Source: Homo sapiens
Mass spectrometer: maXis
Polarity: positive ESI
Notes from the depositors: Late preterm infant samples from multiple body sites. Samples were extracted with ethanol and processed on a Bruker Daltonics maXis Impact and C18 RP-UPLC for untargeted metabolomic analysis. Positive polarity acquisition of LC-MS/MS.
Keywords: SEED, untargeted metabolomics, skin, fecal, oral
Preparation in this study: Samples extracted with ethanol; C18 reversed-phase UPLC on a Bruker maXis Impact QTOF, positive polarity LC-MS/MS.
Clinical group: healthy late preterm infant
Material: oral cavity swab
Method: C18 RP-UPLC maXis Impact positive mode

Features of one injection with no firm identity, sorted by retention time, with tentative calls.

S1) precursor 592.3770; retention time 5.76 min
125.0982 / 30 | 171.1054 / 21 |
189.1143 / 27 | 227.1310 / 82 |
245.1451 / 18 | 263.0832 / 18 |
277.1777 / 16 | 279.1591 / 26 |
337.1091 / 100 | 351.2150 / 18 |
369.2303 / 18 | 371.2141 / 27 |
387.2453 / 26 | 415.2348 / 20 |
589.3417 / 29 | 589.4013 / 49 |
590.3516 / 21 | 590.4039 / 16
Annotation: Tentative composition C29H54NO11+. This scan alone may not settle the call. Confidence 0.74.
Annotated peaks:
  125.0982: C8H13O+
  263.0832: C21H11+
  277.1777: C17H25O3+
  279.1591: C16H23O4+
  369.2303: C20H33O6+
  415.2348: C21H35O8+ (loss of C8H19NO3)

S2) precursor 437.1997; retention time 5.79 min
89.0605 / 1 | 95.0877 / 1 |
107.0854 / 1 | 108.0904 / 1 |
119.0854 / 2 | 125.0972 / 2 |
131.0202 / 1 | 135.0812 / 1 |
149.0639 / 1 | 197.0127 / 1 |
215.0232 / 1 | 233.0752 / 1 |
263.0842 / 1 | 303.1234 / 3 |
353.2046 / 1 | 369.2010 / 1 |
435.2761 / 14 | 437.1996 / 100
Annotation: Tentative composition C24H30NaO6+. This scan alone may not settle the call.

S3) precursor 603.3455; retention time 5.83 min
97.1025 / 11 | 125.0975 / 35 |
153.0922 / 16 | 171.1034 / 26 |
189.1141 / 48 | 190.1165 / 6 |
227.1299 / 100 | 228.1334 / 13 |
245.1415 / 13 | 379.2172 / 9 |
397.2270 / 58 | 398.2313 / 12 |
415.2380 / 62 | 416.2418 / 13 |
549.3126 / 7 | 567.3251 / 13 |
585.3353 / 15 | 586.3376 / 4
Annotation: Tentative composition C30H51O12+.
Annotated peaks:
  97.1025: C7H13+
  125.0975: C8H13O+
  153.0922: C9H13O2+
  171.1034: C9H15O3+
  189.1141: C9H17O4+
  227.1299: C12H19O4+
  245.1415: C12H21O5+
  397.2270: C21H33O7+
  415.2380: C21H35O8+ (loss of C9H16O4)
  549.3126: C30H45O9+ (loss of 3 H2O)

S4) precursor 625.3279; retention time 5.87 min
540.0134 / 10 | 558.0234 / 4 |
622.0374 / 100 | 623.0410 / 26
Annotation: Tentative composition C30H50NaO12+. This scan alone may not settle the call. Some main peaks are unassigned, so the spectrum may be mixed.

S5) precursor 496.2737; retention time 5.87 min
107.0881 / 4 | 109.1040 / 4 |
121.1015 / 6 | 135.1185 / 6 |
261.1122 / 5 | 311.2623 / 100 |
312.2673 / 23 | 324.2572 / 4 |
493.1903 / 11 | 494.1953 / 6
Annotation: The ion is C22H43NO9P+.

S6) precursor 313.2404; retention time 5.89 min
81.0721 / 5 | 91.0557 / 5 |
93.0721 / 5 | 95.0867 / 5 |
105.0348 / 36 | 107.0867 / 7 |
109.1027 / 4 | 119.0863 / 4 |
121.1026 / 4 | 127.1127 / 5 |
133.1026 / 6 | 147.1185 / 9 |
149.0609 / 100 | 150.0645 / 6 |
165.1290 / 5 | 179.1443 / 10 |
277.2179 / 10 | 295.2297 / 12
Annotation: Tentative composition C18H33O4+. This scan alone may not settle the call. Confidence 0.87.
Annotated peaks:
  91.0557: C7H7+
  95.0867: C7H11+
  105.0348: C7H5O+
  107.0867: C8H11+
  109.1027: C8H13+
  119.0863: C9H11+ (loss of C9H22O4)
  121.1026: C9H13+ (loss of C9H20O4)
  127.1127: C8H15O+ (loss of C10H18O3)
  133.1026: C10H13+ (loss of C8H20O4)
  147.1185: C11H15+ (loss of C7H18O4)
  149.0609: C9H9O2+ (loss of C9H24O2)
  165.1290: C11H17O+ (loss of C7H16O3)
  179.1443: C12H19O+ (loss of C6H14O3)
  277.2179: C18H29O2+ (loss of 2 H2O)
  295.2297: C18H31O3+ (loss of H2O)

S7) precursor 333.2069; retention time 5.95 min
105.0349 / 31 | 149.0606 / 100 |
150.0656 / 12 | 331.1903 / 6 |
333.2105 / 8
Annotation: Tentative composition C18H30NaO4+. Another ion of the same compound would help confirm this. Confidence 0.81.
Annotated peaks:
  105.0349: C7H5O+
  149.0606: C9H9O2+ (loss of C9H21NaO2)

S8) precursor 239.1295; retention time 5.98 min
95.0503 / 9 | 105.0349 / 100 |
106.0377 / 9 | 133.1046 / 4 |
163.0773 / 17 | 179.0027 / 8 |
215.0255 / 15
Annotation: Likely formula C13H18O4 ([M+H]+, ion C13H19O4+). Likely class: Benzene and substituted derivatives. This scan alone may not settle the call. Confidence 0.82.
Annotated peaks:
  95.0503: C6H7O+ (loss of C7H12O3)
  105.0349: C7H5O+ (loss of C6H14O3)
  163.0773: C10H11O2+ (loss of C3H8O2)
Ranked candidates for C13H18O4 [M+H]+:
  1-(2-hydroxypropoxy)propan-2-yl benzoate, CC(O)COCC(C)OC(=O)c1ccccc1: 10%
  3-(3-hydroxypropoxy)propyl benzoate, O=C(OCCCOCCCO)c1ccccc1: 8%
  2-(2-hydroxypropoxy)propyl benzoate, CC(O)COC(C)COC(=O)c1ccccc1: 6%
  1-(1-hydroxypropan-2-yloxy)propan-2-yl benzoate, CC(CO)OCC(C)OC(=O)c1ccccc1: 4%
  2-(1-hydroxypropan-2-yloxy)propyl benzoate, CC(CO)OC(C)COC(=O)c1ccccc1: 3%
  not listed: 69%

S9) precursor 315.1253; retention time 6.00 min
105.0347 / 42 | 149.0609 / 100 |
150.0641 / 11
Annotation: [M+H]+ of C18H18O5; probably Diethylene glycol dibenzoate, O=C(OCCOCCOC(=O)c1ccccc1)c1ccccc1 or a near isomer. Confidence 0.89.
Annotated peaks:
  105.0347: C7H5O+
  149.0609: C9H9O2+ (loss of C9H10O3)
Ranked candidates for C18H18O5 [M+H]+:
  Diethylene glycol dibenzoate, O=C(OCCOCCOC(=O)c1ccccc1)c1ccccc1: 45%
  not listed: 55%

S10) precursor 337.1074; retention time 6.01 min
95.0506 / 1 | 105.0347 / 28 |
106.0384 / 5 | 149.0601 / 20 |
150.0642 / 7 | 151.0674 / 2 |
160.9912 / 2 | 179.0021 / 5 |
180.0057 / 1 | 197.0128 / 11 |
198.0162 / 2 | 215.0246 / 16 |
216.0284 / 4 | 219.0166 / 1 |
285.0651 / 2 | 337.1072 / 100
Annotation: Likely Diethylene glycol dibenzoate, O=C(OCCOCCOC(=O)c1ccccc1)c1ccccc1 (C18H18O5, [M+Na]+). Confidence 0.88.
Annotated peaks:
  95.0506: C6H7O+
  105.0347: C7H5O+ benzoyl
  149.0601: C9H9O2+ (loss of C9H9NaO3)
  337.1072: C18H18NaO5+ (precursor)
Ranked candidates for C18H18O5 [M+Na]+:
  Diethylene glycol dibenzoate, O=C(OCCOCCOC(=O)c1ccccc1)c1ccccc1: 88%
  not listed: 12%

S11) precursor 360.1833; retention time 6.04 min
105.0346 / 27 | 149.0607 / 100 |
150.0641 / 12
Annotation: Tentative composition C20H26NO5+. Confidence 0.53.
Annotated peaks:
  105.0346: C7H5O+
  149.0607: C9H9O2+

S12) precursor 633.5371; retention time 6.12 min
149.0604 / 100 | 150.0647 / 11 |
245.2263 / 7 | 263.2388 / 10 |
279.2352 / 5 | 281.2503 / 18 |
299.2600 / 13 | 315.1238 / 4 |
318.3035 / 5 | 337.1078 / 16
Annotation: Tentative composition C36H73O8+. This scan alone may not settle the call. Confidence 0.69.
Annotated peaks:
  149.0604: C9H9O2+
  245.2263: C18H29+
  263.2388: C18H31O+
  279.2352: C18H31O2+
  281.2503: C18H33O2+
  299.2600: C18H35O3+
Ranked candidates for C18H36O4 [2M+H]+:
  9,10-Dihydroxystearic acid, CCCCCCCCC(O)C(O)CCCCCCCC(=O)O: 30%
  1-[(2S,5R)-5-ethyloxolan-2-yl]dodecane-1,4,5-triol, CCCCCCCC(O)C(O)CCC(O)C1CCC(CC)O1: 4%
  not listed: 66%

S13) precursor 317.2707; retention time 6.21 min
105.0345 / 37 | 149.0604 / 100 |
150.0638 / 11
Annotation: Likely formula C18H36O4 ([M+H]+, ion C18H37O4+).

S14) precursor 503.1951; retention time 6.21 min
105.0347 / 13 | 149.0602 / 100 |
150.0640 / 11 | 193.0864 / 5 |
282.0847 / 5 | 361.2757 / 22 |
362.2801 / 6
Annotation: Tentative composition C26H31O10+. This scan alone may not settle the call. Confidence 0.73.
Annotated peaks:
  105.0347: C7H5O+
  149.0602: C9H9O2+
  193.0864: C11H13O3+
Ranked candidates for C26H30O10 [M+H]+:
  O=C(CCC(=O)OCCOCCOC(=O)c1ccccc1)OCCOCCOC(=O)c1ccccc1 (in silico): 10%
  not listed: 90%

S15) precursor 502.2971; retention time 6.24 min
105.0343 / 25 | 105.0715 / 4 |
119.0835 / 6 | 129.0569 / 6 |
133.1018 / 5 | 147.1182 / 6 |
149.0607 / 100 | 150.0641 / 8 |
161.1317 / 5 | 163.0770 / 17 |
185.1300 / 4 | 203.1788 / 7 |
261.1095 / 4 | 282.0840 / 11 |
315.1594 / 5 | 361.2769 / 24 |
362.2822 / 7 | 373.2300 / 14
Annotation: Tentative composition C32H40NO4+. Confidence 0.55.
Annotated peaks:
  105.0343: C7H5O+
  105.0715: C8H9+
  133.1018: C10H13+
  147.1182: C11H15+
  149.0607: C9H9O2+
  161.1317: C12H17+
  163.0770: C10H11O2+
  203.1788: C15H23+
  261.1095: C15H17O4+
  315.1594: C19H23O4+ (loss of C13H17N)

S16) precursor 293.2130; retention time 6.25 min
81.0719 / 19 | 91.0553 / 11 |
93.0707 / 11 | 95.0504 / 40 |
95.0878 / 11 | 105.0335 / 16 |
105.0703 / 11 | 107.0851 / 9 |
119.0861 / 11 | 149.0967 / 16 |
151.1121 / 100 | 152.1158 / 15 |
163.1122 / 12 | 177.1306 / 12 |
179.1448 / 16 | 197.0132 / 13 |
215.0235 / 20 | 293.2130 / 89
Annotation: Tentative composition C18H29O3+. This scan alone may not settle the call. Confidence 0.88.
Annotated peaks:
  81.0719: C6H9+
  91.0553: C7H7+
  93.0707: C7H9+
  95.0504: C6H7O+ (loss of C12H22O2)
  105.0335: C7H5O+ (loss of C11H24O2)
  105.0703: C8H9+ (loss of C10H20O3)
  107.0851: C8H11+ (loss of C10H18O3)
  119.0861: C9H11+ (loss of C9H18O3)
  149.0967: C10H13O+ (loss of C8H16O2)
  151.1121: C10H15O+ (loss of C8H14O2)
  163.1122: C11H15O+ (loss of C7H14O2)
  179.1448: C12H19O+ (loss of C6H10O2)
  293.2130: C18H29O3+ (precursor)
Ranked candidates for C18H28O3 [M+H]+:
  FA 18:4+1O, CCC=CCC1C(=O)C=CC1CCCCCCCC(=O)O: 5%
  8-[5-[(E)-hex-1-enyl]furan-2-yl]octanoic acid, CCCCC=Cc1ccc(CCCCCCCC(=O)O)o1: 4%
  not listed: 91%

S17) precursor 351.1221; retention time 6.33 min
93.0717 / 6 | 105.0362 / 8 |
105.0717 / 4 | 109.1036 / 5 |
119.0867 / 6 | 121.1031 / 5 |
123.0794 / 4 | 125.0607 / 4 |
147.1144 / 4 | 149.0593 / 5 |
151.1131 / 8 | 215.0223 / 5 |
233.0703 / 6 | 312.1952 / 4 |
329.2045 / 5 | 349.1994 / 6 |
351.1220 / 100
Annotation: Tentative composition C21H19O5+. This scan alone may not settle the call.

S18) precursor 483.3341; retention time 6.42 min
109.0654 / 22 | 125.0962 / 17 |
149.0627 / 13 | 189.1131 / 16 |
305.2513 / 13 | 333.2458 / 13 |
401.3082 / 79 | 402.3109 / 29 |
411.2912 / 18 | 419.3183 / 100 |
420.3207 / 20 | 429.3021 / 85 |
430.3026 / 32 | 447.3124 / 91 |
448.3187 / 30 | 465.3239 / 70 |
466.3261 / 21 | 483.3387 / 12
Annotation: Likely formula C27H46O7 ([M+H]+, ion C27H47O7+). Confidence 0.76.
Annotated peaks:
  109.0654: C7H9O+
  125.0962: C8H13O+
  189.1131: C9H17O4+
  305.2513: C20H33O2+ (loss of C7H14O5)
  333.2458: C21H33O3+ (loss of C6H14O4)
  401.3082: C26H41O3+ (loss of CH6O4)
  411.2912: C27H39O3+ (loss of H8O4)
  419.3183: C26H43O4+ (loss of CH2O2 + H2O)
  429.3021: C27H41O4+ (loss of 3 H2O)
  447.3124: C27H43O5+ (loss of 2 H2O)
  465.3239: C27H45O6+ (loss of H2O)

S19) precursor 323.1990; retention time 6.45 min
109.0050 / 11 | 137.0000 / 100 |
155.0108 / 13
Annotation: Likely formula C15H31O5P ([M+H]+, ion C15H32O5P+). Likely class: Organic phosphonic acids and derivatives. Confidence 0.79.
Annotated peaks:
  109.0050: C2H6O3P+
  137.0000: C3H6O4P+ (loss of C12H26O)
  155.0108: C3H8O5P+ (loss of C12H24)
Ranked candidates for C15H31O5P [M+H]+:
  butyl 3-dibutoxyphosphorylpropanoate, CCCCOC(=O)CCP(=O)(OCCCC)OCCCC: 49%
  not listed: 51%

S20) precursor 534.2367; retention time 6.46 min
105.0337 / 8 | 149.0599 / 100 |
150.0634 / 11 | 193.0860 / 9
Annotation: Likely formula C27H32O10 ([M+NH4]+, ion C27H36NO10+). This scan alone may not settle the call. Confidence 0.75.
Annotated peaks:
  105.0337: C7H5O+
  149.0599: C9H9O2+
  193.0860: C11H13O3+
Ranked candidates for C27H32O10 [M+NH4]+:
  O=C(CCCC(=O)OCCOCCOC(=O)c1ccccc1)OCCOCCOC(=O)c1ccccc1 (in silico): 12%
  not listed: 88%

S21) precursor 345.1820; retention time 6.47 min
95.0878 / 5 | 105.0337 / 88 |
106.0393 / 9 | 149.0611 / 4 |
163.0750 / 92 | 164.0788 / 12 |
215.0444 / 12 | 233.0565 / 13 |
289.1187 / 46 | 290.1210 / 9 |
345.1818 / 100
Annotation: Likely formula C15H31O5P ([M+Na]+, ion C15H31NaO5P+). Likely class: Organic phosphonic acids and derivatives. This scan alone may not settle the call. Confidence 0.70.
Annotated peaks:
  105.0337: C7H5O+
  149.0611: C9H9O2+ (loss of C6H22NaO3P)
  215.0444: C7H13NaO4P+ (loss of C8H18O)
  233.0565: C7H15NaO5P+ (loss of C8H16)
  289.1187: C11H23NaO5P+ (loss of C4H8)
  345.1818: C15H31NaO5P+ (precursor)
Ranked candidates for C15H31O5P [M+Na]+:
  butyl 3-dibutoxyphosphorylpropanoate, CCCCOC(=O)CCP(=O)(OCCCC)OCCCC: 29%
  butyl 2-dibutoxyphosphorylpropanoate, CCCCOC(=O)C(C)P(=O)(OCCCC)OCCCC: 4%
  not listed: 67%

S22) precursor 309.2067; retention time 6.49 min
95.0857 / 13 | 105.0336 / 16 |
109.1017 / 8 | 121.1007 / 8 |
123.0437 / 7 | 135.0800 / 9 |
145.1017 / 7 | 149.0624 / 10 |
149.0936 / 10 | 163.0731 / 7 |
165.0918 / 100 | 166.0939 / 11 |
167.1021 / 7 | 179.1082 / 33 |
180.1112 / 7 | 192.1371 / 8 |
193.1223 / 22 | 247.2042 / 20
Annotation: Likely formula C18H28O4 ([M+H]+, ion C18H29O4+). Confidence 0.89.
Annotated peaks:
  95.0857: C7H11+
  105.0336: C7H5O+
  109.1017: C8H13+
  121.1007: C9H13+ (loss of C9H16O4)
  123.0437: C7H7O2+ (loss of C11H22O2)
  135.0800: C9H11O+ (loss of C9H18O3)
  145.1017: C11H13+ (loss of C7H16O4)
  165.0918: C10H13O2+ (loss of C8H16O2)
  179.1082: C11H15O2+ (loss of C7H14O2)
  193.1223: C12H17O2+ (loss of C6H12O2)
  247.2042: C17H27O+ (loss of CH2O3)

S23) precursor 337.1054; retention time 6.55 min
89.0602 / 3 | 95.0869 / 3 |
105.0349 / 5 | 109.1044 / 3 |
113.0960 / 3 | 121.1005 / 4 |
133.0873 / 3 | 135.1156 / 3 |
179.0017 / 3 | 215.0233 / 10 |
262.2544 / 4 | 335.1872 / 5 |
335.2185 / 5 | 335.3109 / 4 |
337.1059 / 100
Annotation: Tentative composition C18H18NaO5+. This scan alone may not settle the call.

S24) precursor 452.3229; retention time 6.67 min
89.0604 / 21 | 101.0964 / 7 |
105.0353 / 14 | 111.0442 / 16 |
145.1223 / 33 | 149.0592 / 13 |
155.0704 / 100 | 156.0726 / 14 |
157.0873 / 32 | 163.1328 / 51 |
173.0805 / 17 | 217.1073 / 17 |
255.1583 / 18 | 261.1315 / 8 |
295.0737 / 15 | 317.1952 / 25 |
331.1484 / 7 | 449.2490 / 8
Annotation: Tentatively Bis[2-(2-butoxyethoxy)ethyl] hexandioate, CCCCOCCOCCOC(=O)CCCCC(=O)OCCOCCOCCCC (C22H42O8, [M+NH4]+). Confidence 0.66.
Annotated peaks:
  89.0604: C4H9O2+
  101.0964: C6H13O+
  105.0353: C7H5O+
  111.0442: C6H7O2+
  145.1223: C8H17O2+
  149.0592: C9H9O2+
  155.0704: C8H11O3+
  157.0873: C8H13O3+
  163.1328: C8H19O3+
  173.0805: C8H13O4+
  217.1073: C10H17O5+
Ranked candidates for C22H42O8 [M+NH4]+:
  Bis[2-(2-butoxyethoxy)ethyl] hexandioate, CCCCOCCOCCOC(=O)CCCCC(=O)OCCOCCOCCCC: 66%
  bis[2-[2-(2-methylpropoxy)ethoxy]ethyl] hexanedioate, CC(C)COCCOCCOC(=O)CCCCC(=O)OCCOCCOCC(C)C: 5%
  not listed: 29%

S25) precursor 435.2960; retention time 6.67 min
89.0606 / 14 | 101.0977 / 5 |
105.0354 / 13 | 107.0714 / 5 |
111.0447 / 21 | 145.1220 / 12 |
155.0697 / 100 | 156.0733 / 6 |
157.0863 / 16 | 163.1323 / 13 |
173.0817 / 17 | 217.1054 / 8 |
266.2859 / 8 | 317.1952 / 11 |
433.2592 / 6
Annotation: Likely Bis[2-(2-butoxyethoxy)ethyl] hexandioate, CCCCOCCOCCOC(=O)CCCCC(=O)OCCOCCOCCCC (C22H42O8, [M+H]+). Confidence 0.74.
Annotated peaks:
  89.0606: C4H9O2+
  101.0977: C6H13O+
  105.0354: C7H5O+
  107.0714: C4H11O3+
  111.0447: C6H7O2+
  145.1220: C8H17O2+
  155.0697: C8H11O3+
  157.0863: C8H13O3+
  163.1323: C8H19O3+
  173.0817: C8H13O4+
  217.1054: C10H17O5+
  317.1952: C16H29O6+ (loss of C6H14O2)
Ranked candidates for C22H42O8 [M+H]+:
  Bis[2-(2-butoxyethoxy)ethyl] hexandioate, CCCCOCCOCCOC(=O)CCCCC(=O)OCCOCCOCCCC: 74%
  bis[2-[2-(2-methylpropoxy)ethoxy]ethyl] hexanedioate, CC(C)COCCOCCOC(=O)CCCCC(=O)OCCOCCOCC(C)C: 5%
  not listed: 21%
